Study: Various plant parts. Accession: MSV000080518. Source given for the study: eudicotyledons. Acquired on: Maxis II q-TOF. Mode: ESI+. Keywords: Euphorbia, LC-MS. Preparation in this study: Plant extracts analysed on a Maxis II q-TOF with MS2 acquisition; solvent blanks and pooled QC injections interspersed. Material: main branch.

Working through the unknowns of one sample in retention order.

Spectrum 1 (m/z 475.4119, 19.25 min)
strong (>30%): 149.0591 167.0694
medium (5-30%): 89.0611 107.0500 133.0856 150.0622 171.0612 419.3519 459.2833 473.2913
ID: Tentatively octadecyl 3-(3-tert-butyl-4-hydroxyphenyl)propanoate, CCCCCCCCCCCCCCCCCCOC(=O)CCc1ccc(O)c(C(C)(C)C)c1 or a related isomer (C31H54O3, [M+H]+). Class: Fatty Acyls. A better scan would help confirm this. Confidence 0.66.
Annotated peaks: 419.3519: C27H47O3+ (C4H8 lost); 167.0694: C9H11O3+; 149.0591: C9H9O2+; 107.0500: C7H7O+
Ranked candidates for C31H54O3 [M+H]+: 66% octadecyl 3-(3-tert-butyl-4-hydroxyphenyl)propanoate, CCCCCCCCCCCCCCCCCCOC(=O)CCc1ccc(O)c(C(C)(C)C)c1; 4% tetradecyl 3-(3,5-ditert-butyl-4-hydroxyphenyl)propanoate, CCCCCCCCCCCCCCOC(=O)CCc1cc(C(C)(C)C)c(O)c(C(C)(C)C)c1; 30% none of these

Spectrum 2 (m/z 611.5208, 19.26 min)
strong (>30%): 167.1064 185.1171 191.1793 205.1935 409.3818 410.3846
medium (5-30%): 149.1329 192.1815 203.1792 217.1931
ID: C40H68NO3+; most likely C40H64O3 as [M+NH4]+. No structure assigned. What was isolated is the M+1 isotope of that ion. Confidence 0.81.

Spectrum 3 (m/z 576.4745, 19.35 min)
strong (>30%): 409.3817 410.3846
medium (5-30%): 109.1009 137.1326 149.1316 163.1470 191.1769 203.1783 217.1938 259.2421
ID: C39H62NO2+; most likely C39H58O2 as [M+NH4]+. No structure assigned. Class: Prenol lipids. Confidence 0.82.
Annotated peaks: 409.3817: C30H49+; 259.2421: C19H31+; 217.1938: C16H25+; 203.1783: C15H23+; 191.1769: C14H23+; 163.1470: C12H19+; 149.1316: C11H17+; 137.1326: C10H17+; 109.1009: C8H13+

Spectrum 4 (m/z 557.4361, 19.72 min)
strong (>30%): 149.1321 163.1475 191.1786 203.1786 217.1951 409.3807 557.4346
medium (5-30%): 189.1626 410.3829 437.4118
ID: Ranked ion formulas (unconfirmed): C39H57O2+ (91% of fragment height). If C39H57O2+: main product ions: 437.4118 C32H53+, 409.3807 C30H49+, 217.1951 C16H25+, 203.1786 C15H23+, 191.1786 C14H23+, 189.1626 C14H21+, 163.1475 C12H19+, 149.1321 C11H17+. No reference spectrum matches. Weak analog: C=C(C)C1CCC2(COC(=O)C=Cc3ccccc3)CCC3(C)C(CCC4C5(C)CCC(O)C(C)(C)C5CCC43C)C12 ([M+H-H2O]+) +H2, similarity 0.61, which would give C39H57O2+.

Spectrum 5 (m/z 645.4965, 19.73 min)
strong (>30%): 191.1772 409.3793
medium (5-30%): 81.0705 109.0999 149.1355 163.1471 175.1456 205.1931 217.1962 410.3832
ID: Fragments with one fitting formula: 81.0705 C6H9+. No confident formula. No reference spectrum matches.

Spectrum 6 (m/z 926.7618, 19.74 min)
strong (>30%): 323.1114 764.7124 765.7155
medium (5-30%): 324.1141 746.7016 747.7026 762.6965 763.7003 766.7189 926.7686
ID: Losses from the precursor: C6H10O5 to 764.7124, C6H12O6 to 746.7016. No confident formula. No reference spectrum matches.

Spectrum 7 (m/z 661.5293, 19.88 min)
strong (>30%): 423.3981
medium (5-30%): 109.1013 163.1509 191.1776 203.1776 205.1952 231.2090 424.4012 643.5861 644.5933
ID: Ranked ion formulas (unconfirmed): C43H69N2O3+ (72% of fragment height). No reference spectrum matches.

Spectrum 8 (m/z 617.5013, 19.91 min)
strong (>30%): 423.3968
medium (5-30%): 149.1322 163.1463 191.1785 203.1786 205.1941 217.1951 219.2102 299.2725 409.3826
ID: Tentative composition C41H65N2O2+. This ion alone may not settle the call. Confidence 0.88.
Annotated peaks: 299.2725: C22H35+; 219.2102: C16H27+; 217.1951: C16H25+; 205.1941: C15H25+; 203.1786: C15H23+; 191.1785: C14H23+; 163.1463: C12H19+; 149.1322: C11H17+

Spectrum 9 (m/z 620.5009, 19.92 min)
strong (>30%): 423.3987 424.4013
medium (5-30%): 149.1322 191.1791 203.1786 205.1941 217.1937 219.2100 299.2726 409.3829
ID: Tentative composition C39H67NNaO3+. This ion alone may not settle the call. Confidence 0.72.
Annotated peaks: 191.1791: C14H23+; 149.1322: C11H17+
